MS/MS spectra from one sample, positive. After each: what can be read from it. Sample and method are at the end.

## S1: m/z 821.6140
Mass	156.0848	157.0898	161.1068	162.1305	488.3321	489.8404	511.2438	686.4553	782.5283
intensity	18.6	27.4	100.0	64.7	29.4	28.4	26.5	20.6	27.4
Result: Best ion formula, uncertain: C48H86O8P+. A better scan would help confirm this. RT 7.0 min.

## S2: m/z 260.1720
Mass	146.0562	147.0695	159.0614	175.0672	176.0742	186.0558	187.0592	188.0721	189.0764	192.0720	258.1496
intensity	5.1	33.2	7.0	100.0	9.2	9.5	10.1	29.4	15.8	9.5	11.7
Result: Reads as calcium adduct ion (CaC15H26N+). A better scan would help confirm this. RT 7.3 min.

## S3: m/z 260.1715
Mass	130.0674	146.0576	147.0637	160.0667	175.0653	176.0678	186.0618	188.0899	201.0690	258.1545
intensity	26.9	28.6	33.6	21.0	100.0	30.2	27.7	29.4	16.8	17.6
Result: Reads as calcium adduct ion (CaC15H26N+). A better scan would help confirm this. RT 7.6 min.

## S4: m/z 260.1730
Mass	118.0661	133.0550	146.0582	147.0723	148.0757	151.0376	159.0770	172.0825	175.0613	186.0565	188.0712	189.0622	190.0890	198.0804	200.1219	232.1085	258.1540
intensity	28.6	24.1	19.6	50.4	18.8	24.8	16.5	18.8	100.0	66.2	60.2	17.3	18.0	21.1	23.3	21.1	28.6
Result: Reads as calcium adduct ion (CaC15H26N+). A better scan would help confirm this. RT 8.5 min.

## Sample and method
Organism or sample type: Pseudomonas aeruginosa
Acquired on: microTOF LC
This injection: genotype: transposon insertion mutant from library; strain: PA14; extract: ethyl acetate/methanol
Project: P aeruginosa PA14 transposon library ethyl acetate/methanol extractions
Tags: proteomics
